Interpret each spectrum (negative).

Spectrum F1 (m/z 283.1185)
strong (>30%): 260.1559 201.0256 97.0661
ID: Tentative composition C14H19O6-. This scan alone may not settle the call. The spectrum may be mixed. tR 7.2 min. Energy setting: 30.

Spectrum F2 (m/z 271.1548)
strong (>30%): 114.1429 87.0089 [C3H3O3- (loss of C11H20O2)] 59.0138 [C2H3O2-] 57.0349 [C3H5O-]
ID: Tentative composition C14H23O5-. (p = 0.62) The spectrum may be mixed. tR 7.2 min. Energy setting: 30.

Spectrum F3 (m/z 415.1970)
strong (>30%): 59.0138 [C2H3O2-]
medium (5-30%): 146.9804 143.0711 [C7H11O3-] 138.1224 97.0668 [C6H9O-] 87.0089 [C3H3O3-] 54.0286
ID: Tentative composition C20H31O9-. (p = 0.71) The spectrum may be mixed. tR 7.2 min. Energy setting: 30.

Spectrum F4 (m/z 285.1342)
strong (>30%): 285.1342 [C14H21O6- precursor] 154.1783 121.0296 [C7H5O2- (loss of C7H16O4)] 87.0088 [C3H3O3- (loss of C11H18O3)] 59.0139 [C2H3O2-] 59.0102
ID: Tentative composition C14H21O6-. (p = 0.51) The spectrum may be mixed. tR 7.2 min. Energy setting: 30.

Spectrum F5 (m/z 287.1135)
strong (>30%): 59.0139 [C2H3O2-]
medium (5-30%): 287.1140 [C13H19O7- precursor] 227.9733 187.0963 100.8501 87.0087 [C3H3O3-] 57.0348 [C3H5O-]
ID: Tentative composition C13H19O7-. (p = 0.56). tR 7.2 min. Energy setting: 30.

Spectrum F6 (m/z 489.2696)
strong (>30%): 113.0615 [C6H9O2-] 87.0089 [C3H3O3-] 59.0139 [C2H3O2-]
ID: Tentative composition C24H41O10-. Another ion of the same compound would help confirm this. (p = 0.76) The spectrum may be mixed. tR 7.2 min. Energy setting: 30.

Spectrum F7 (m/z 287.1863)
strong (>30%): 59.0138 [C2H3O2-]
medium (5-30%): 227.9748 203.9736 113.0610 [C6H9O2- (loss of C9H18O3)] 111.9212 87.0090 [C3H3O3-]
weak (<5%): 187.9219 163.8869 97.0652 [C6H9O- (loss of C9H18O4)]
ID: Tentative composition C15H27O5-. Another ion of the same compound would help confirm this. (p = 0.76) The spectrum may be mixed. tR 7.2 min. Energy setting: 30.

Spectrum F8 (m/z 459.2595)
strong (>30%): 323.7047 202.0121 [C7H6O7-•] 99.0446 [C5H7O2-] 91.9809 61.9884 59.0139 [C2H3O2-]
ID: Tentative composition C23H39O9-. This scan alone may not settle the call. (p = 0.71) The spectrum may be mixed. tR 7.2 min. Energy setting: 30.

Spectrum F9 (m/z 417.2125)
strong (>30%): 59.0137 [C2H3O2-]
medium (5-30%): 90.9401 86.1166 69.8941
ID: Tentative composition C20H33O9-. (p = 0.72) The spectrum may be mixed. tR 7.2 min. Energy setting: 30.

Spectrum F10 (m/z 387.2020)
strong (>30%): 387.2023 [C19H31O8- precursor] 141.0170 59.0137 [C2H3O2-]
medium (5-30%): 64.8951
ID: Ion formula C19H31O8-; adduct and structure open. This scan alone may not settle the call. (p = 0.91) The spectrum may be mixed. tR 7.2 min. Energy setting: 30.

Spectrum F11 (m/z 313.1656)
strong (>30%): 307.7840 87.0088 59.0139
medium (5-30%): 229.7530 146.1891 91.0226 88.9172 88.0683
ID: Ion formula C16H25O6-; adduct and structure open. This scan alone may not settle the call. The spectrum may be mixed. tR 7.2 min. Energy setting: 30.

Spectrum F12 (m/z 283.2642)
strong (>30%): 283.2642 [C18H35O2- precursor]
weak (<5%): 201.0251 99.0450 [C5H7O2- (loss of C13H28)] 83.0502 [C5H7O-] 59.0138 [C2H3O2-]
ID: Tentative composition C18H35O2-. (p = 0.83). tR 7.2 min. Energy setting: 30.

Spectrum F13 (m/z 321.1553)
strong (>30%): 203.0002 145.1473 97.0660 [C6H9O-] 72.9018 59.0137 [C2H3O2-]
ID: Tentative composition C14H25O8-. (p = 0.64). tR 7.2 min. Energy setting: 30.

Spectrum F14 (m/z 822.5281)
strong (>30%): 301.2168 [C20H29O2-] 267.2348 264.2832 239.2021 [C15H27O2-]
medium (5-30%): 387.7118 272.9369
ID: Tentative composition C45H77NO10P-. (p = 0.65). tR 7.2 min. Energy setting: 30.

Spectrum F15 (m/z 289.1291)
strong (>30%): 59.0138 [C2H3O2-]
medium (5-30%): 289.1315 [C13H21O7- precursor] 233.8003 228.9786 113.0609 [C6H9O2- (loss of C7H12O5)] 87.0090 [C3H3O3-] 66.9990 60.0174 57.0346 [C3H5O-]
ID: Tentative composition C13H21O7-. (p = 0.77) The spectrum may be mixed. tR 7.2 min. Energy setting: 30.

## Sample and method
Organism: Caenorhabditis elegans
Instrument: Thermo Orbitrap ID-X Tribrid
Study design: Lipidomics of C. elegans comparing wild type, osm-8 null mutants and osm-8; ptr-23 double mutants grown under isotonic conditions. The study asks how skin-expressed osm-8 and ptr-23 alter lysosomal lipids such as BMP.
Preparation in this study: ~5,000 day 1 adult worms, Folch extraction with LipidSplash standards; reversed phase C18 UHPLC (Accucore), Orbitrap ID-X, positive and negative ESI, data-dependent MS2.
Medium: NGM plates with OP50, 51 mM NaCl
Genotype: osm-8(dr170) mutant
Method: negative mode lipidomics, C18
Time: day 1 adult
Material: whole worms (day 1 adults)
Data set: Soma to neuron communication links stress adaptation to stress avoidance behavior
